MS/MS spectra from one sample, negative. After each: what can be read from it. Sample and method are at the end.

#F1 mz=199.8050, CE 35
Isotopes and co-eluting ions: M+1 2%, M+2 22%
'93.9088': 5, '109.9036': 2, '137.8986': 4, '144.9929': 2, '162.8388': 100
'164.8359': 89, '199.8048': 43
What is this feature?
Reads as inorganic or metal-containing ion. Confidence 0.80. tR 1.1 min.

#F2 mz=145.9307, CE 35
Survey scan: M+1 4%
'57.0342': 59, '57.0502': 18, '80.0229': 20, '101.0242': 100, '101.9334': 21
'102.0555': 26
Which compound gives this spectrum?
Reads as inorganic or metal-containing ion. This scan alone may not settle the call. Confidence 0.78. tR 1.1 min.

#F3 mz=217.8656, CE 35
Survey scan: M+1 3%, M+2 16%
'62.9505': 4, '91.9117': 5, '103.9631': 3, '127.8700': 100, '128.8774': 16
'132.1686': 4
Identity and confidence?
Reads as inorganic or metal-containing ion. Confidence 0.80. tR 1.1 min.

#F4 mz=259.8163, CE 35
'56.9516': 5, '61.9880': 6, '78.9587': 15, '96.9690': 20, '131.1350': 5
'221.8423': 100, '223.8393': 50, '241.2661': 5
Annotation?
Reads as inorganic or metal-containing ion. Confidence 0.80. tR 1.1 min.

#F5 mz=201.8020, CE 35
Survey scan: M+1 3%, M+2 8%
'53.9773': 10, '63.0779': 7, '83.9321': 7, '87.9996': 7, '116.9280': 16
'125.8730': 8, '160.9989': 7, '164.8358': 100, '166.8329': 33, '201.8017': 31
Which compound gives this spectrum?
Reads as inorganic or metal-containing ion. Confidence 0.80. tR 1.1 min.

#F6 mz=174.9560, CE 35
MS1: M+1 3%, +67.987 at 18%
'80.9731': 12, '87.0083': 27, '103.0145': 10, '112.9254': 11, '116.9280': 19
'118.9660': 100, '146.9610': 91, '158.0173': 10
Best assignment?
Reads as inorganic or metal-containing ion. This scan alone may not settle the call. Confidence 0.78. tR 1.1 min.

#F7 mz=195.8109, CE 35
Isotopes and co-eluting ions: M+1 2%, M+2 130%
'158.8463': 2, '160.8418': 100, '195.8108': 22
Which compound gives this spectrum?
Reads as inorganic or metal-containing ion. Confidence 0.80. tR 1.1 min.

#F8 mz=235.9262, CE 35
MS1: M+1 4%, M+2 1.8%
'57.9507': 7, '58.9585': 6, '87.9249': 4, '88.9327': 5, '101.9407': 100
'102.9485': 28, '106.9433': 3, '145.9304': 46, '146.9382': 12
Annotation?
Reads as inorganic or metal-containing ion. Confidence 0.80. tR 1.1 min.

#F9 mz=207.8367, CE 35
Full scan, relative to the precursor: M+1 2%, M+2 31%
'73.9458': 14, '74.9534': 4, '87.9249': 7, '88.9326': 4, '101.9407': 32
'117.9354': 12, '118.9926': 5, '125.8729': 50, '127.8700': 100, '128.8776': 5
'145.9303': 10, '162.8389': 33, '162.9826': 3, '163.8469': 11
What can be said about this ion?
Reads as inorganic or metal-containing ion. Confidence 0.80. tR 1.1 min.

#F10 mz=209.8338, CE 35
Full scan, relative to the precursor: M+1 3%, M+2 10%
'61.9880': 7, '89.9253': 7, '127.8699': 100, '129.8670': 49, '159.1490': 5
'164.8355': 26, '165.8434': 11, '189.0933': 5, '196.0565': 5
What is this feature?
Reads as inorganic or metal-containing ion. Confidence 0.80. tR 1.1 min.

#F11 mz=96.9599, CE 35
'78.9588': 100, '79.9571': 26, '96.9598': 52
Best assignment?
Reads as inorganic or metal-containing ion. Confidence 0.65. The spectrum may be mixed. tR 1.1 min.

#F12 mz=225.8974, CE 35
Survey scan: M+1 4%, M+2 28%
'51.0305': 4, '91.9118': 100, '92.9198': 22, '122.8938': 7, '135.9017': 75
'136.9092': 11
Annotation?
Reads as inorganic or metal-containing ion. Confidence 0.80. tR 1.1 min.

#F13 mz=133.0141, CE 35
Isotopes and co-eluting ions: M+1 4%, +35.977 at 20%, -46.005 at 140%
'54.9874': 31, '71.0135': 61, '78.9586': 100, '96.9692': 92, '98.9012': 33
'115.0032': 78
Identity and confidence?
Composition C4H5O5-; not identified further. Some main peaks are unassigned, so the spectrum may be mixed. tR 1.1 min.

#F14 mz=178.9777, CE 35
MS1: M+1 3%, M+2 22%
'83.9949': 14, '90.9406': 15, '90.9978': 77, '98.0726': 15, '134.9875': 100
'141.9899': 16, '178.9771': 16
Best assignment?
Neutral losses: CO2 to 134.9875. tR 1.1 min.

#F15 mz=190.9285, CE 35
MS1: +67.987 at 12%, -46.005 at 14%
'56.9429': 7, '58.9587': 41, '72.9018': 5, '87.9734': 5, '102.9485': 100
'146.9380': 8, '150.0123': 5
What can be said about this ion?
Reads as inorganic or metal-containing ion. Confidence 0.80. tR 1.1 min.

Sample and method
Sample origin: Vibrio cholerae
Acquired on: Thermo Fusion Orbitrap
Study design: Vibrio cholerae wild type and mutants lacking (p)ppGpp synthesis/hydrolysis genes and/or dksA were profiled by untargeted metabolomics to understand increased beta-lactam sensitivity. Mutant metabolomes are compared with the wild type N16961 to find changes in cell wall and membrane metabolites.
Strain: N16961 background
Method: rp neg
Material: bacterial cells
Run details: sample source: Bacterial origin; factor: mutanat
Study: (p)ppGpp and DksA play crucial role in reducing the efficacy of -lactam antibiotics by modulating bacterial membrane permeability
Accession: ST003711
